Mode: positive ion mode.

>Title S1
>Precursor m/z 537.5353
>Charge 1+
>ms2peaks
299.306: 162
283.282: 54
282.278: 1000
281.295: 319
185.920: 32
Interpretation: [M+H]+ of C34H68N2O2; a weak lead is N-[2-(hexadecanoylamino)ethyl]hexadecanamide, CCCCCCCCCCCCCCCC(=O)NCCNC(=O)CCCCCCCCCCCCCCC or something close to it. Class: Fatty Acyls. (p = 0.68). Retention 618 s.
Candidates for C34H68N2O2 [M+H]+, with the chance of each: N-[2-(hexadecanoylamino)ethyl]hexadecanamide, CCCCCCCCCCCCCCCC(=O)NCCNC(=O)CCCCCCCCCCCCCCC: 0.68; other: 0.32
Peaks: 299.306 = C18H39N2O+; 282.278 = C18H36NO+; 281.295 = C18H37N2+

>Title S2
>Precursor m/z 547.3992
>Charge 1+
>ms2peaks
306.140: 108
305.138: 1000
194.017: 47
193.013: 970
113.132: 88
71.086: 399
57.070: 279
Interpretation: Ion C33H55O6+, likely [M+H]+ of C33H54O6; structure open. (p = 1.00). Retention 608 s.
Candidates for C33H54O6 [M+H]+, with the chance of each: Tris(2-ethylhexyl)trimellitate, CCCCC(CC)COC(=O)c1ccc(C(=O)OCC(CC)CCCC)c(C(=O)OCC(CC)CCCC)c1: 0.30; tris(6-methylheptyl) benzene-1,2,4-tricarboxylate, CC(C)CCCCCOC(=O)c1ccc(C(=O)OCCCCCC(C)C)c(C(=O)OCCCCCC(C)C)c1: 0.12; trioctyl benzene-1,2,4-tricarboxylate, CCCCCCCCOC(=O)c1ccc(C(=O)OCCCCCCCC)c(C(=O)OCCCCCCCC)c1: 0.11; tris(2-ethylhexyl) benzene-1,2,3-tricarboxylate, CCCCC(CC)COC(=O)c1cccc(C(=O)OCC(CC)CCCC)c1C(=O)OCC(CC)CCCC: 0.04; tris(6-methylheptyl) benzene-1,2,3-tricarboxylate, CC(C)CCCCCOC(=O)c1cccc(C(=O)OCCCCCC(C)C)c1C(=O)OCCCCCC(C)C: 0.04; other: 0.39
Peaks: 305.138 = C17H21O5+; 193.013 = C9H5O5+; 113.132 = C8H17+; 71.086 = C5H11+; 57.070 = C4H9+

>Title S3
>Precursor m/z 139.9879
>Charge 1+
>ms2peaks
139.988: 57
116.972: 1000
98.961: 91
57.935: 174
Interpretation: Reads as inorganic or metal-containing ion. (p = 0.80). Retention 609 s.

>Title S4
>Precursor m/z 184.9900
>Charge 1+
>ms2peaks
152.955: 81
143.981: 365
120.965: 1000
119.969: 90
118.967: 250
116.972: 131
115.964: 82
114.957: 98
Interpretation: Reads as inorganic or metal-containing ion. (p = 0.80). Retention 629 s.

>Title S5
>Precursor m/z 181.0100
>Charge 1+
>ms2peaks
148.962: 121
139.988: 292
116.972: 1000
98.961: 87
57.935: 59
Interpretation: Reads as inorganic or metal-containing ion. (p = 0.80). Retention 593 s.

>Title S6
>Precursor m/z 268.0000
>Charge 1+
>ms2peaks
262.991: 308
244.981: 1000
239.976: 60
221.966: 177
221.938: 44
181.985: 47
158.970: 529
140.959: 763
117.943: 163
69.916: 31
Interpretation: Reads as inorganic or metal-containing ion. (p = 0.80). Retention 599 s.

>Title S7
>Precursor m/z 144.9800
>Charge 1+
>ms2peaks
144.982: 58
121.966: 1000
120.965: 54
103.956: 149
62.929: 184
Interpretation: Reads as inorganic or metal-containing ion. (p = 0.80). Retention 592 s.

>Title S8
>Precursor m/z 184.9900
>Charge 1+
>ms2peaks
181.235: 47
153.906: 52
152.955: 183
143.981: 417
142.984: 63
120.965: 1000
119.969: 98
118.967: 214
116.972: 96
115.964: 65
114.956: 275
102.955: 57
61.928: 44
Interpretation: Reads as inorganic or metal-containing ion. (p = 0.80). Retention 599 s.

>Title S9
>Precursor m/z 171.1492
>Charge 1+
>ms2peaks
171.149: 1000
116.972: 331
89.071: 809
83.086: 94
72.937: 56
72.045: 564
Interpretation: Tentatively 3-Cyclohexyl-1,1-dimethylurea, CN(C)C(=O)NC1CCCCC1 (C9H18N2O, [M+H]+). (p = 0.58). Retention 629 s.
Candidates for C9H18N2O [M+H]+, with the chance of each: 3-Cyclohexyl-1,1-dimethylurea, CN(C)C(=O)NC1CCCCC1: 0.58; other: 0.42
Peaks: 171.149 = C9H19N2O+ (precursor); 89.071 = C3H9N2O+; 83.086 = C6H11+; 72.045 = C3H6NO+

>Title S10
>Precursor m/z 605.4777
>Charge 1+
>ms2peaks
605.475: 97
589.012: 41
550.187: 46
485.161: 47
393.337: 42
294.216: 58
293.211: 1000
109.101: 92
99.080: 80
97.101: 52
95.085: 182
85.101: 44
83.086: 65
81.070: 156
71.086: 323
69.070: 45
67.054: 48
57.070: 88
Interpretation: Best ion formula, uncertain: C37H65O6+. (p = 0.85). Retention 591 s.
Peaks: 605.475 = C37H65O6+ (precursor); 393.337 = C25H45O3+; 293.211 = C18H29O3+; 109.101 = C8H13+; 99.080 = C6H11O+; 97.101 = C7H13+; 95.085 = C7H11+; 85.101 = C6H13+; 83.086 = C6H11+; 81.070 = C6H9+; 71.086 = C5H11+; 69.070 = C5H9+; 67.054 = C5H7+; 57.070 = C4H9+

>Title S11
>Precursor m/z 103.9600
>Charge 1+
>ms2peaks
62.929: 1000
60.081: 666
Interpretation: Reads as inorganic or metal-containing ion. This scan alone may not settle the call. (p = 0.78). Retention 607 s.

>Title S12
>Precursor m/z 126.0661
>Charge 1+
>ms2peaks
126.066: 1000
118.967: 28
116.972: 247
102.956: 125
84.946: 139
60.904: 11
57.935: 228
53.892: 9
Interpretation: Best ion formula, uncertain: C5H8N3O+. Retention 596 s.

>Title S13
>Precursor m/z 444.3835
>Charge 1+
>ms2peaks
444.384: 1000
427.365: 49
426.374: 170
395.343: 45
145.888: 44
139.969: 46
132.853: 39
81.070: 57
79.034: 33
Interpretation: Best ion formula, uncertain: C29H50NO2+. Retention 605 s.

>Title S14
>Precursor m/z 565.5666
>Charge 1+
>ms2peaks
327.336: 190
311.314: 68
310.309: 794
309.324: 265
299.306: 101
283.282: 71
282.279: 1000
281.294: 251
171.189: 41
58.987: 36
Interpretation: [M+H]+ of C36H72N2O2; probably N-[2-(hexadecanoylamino)ethyl]octadecanamide, CCCCCCCCCCCCCCCCCC(=O)NCCNC(=O)CCCCCCCCCCCCCCC or a near isomer. Retention 622 s.

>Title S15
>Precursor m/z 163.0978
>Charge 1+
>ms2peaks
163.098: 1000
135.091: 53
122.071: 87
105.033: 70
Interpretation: Ion formula C8H11N4+; adduct and structure open. Retention 643 s.

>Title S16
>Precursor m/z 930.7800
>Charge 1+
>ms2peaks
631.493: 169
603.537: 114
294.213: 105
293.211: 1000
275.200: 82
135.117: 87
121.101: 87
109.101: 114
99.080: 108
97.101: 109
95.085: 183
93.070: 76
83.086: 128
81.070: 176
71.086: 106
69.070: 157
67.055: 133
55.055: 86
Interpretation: Best ion formula, uncertain: C57H104NO8+. Retention 593 s.
Peaks: 631.493 = C39H67O6+; 603.537 = C39H71O4+; 293.211 = C18H29O3+; 275.200 = C18H27O2+; 135.117 = C10H15+; 121.101 = C9H13+; 109.101 = C8H13+; 99.080 = C6H11O+; 97.101 = C7H13+; 95.085 = C7H11+; 93.070 = C7H9+; 83.086 = C6H11+; 81.070 = C6H9+; 71.086 = C5H11+; 69.070 = C5H9+; 67.055 = C5H7+; 55.055 = C4H7+

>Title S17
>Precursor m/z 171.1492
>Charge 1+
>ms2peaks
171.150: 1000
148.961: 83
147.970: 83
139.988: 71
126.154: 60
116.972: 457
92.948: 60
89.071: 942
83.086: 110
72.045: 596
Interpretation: Tentatively 3-Cyclohexyl-1,1-dimethylurea, CN(C)C(=O)NC1CCCCC1 (C9H18N2O, [M+H]+). (p = 0.57). Retention 598 s.
Candidates for C9H18N2O [M+H]+, with the chance of each: 3-Cyclohexyl-1,1-dimethylurea, CN(C)C(=O)NC1CCCCC1: 0.57; other: 0.43
Peaks: 171.150 = C9H19N2O+ (precursor); 89.071 = C3H9N2O+; 83.086 = C6H11+; 72.045 = C3H6NO+

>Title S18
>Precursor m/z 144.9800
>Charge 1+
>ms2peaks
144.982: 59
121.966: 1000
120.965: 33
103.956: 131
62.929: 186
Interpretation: Reads as inorganic or metal-containing ion. (p = 0.80). Retention 622 s.

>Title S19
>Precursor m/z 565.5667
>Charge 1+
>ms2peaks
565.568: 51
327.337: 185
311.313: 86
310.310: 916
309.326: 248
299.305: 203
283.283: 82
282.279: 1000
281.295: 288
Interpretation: [M+H]+ of C36H72N2O2; probably N-[2-(hexadecanoylamino)ethyl]octadecanamide, CCCCCCCCCCCCCCCCCC(=O)NCCNC(=O)CCCCCCCCCCCCCCC or a near isomer. Class: Fatty Acyls. (p = 0.73). Retention 592 s.
Candidates for C36H72N2O2 [M+H]+, with the chance of each: N-[2-(hexadecanoylamino)ethyl]octadecanamide, CCCCCCCCCCCCCCCCCC(=O)NCCNC(=O)CCCCCCCCCCCCCCC: 0.73; other: 0.27
Peaks: 565.568 = C36H73N2O2+ (precursor); 327.337 = C20H43N2O+; 310.310 = C20H40NO+; 309.326 = C20H41N2+; 299.305 = C18H39N2O+; 282.279 = C18H36NO+; 281.295 = C18H37N2+

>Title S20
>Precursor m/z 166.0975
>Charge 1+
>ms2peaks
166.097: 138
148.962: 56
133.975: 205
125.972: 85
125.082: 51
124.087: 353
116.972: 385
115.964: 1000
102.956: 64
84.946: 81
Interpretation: Ion formula C8H12N3O+; adduct and structure open. This scan alone may not settle the call. Some main peaks are unassigned, so the spectrum may be mixed. Retention 632 s.

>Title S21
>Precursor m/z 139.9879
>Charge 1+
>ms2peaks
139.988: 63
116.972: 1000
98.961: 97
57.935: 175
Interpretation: Reads as inorganic or metal-containing ion. (p = 0.80). Retention 640 s.

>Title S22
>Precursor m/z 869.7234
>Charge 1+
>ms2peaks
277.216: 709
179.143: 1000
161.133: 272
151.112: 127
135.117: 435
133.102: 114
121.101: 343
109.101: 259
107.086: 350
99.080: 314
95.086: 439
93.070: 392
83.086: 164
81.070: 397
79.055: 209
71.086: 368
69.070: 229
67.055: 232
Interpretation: Small ions: 161.133 C12H17+, 151.112 C10H15O+, 135.117 C10H15+, 133.102 C10H13+, 121.101 C9H13+, 109.101 C8H13+, 107.086 C8H11+, 99.080 C6H11O+, 95.086 C7H11+, 93.070 C7H9+, 83.086 C6H11+, 81.070 C6H9+, 79.055 C6H7+, 71.086 C5H11+, 69.070 C5H9+, 67.055 C5H7+. Retention 608 s.

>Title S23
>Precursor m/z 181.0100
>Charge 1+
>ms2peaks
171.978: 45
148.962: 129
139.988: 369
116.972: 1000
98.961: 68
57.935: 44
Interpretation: Reads as inorganic or metal-containing ion. (p = 0.80). Retention 623 s.

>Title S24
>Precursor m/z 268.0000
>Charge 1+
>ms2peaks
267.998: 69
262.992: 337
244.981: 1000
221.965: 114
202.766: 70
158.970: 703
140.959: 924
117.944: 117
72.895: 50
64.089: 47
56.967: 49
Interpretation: Reads as inorganic or metal-containing ion. (p = 0.80). Retention 629 s.

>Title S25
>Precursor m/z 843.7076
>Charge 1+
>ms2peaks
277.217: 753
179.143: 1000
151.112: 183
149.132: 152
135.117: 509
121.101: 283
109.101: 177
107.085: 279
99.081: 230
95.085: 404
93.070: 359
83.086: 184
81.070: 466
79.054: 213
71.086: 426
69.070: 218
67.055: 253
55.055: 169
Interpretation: Best ion formula, uncertain: C53H95O7+. Retention 601 s.
Peaks: 277.217 = C18H29O2+; 179.143 = C12H19O+; 151.112 = C10H15O+; 149.132 = C11H17+; 135.117 = C10H15+; 121.101 = C9H13+; 109.101 = C8H13+; 107.085 = C8H11+; 99.081 = C6H11O+; 95.085 = C7H11+; 93.070 = C7H9+; 83.086 = C6H11+; 81.070 = C6H9+; 79.054 = C6H7+; 71.086 = C5H11+; 69.070 = C5H9+; 67.055 = C5H7+; 55.055 = C4H7+

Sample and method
Species: Mus musculus
Acquired on: Q Exactive
Preparation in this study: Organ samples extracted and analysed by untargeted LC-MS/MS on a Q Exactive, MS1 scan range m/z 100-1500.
Sample: sex: female
Title: ABX 3D Mouse Plates 22-28
Accession: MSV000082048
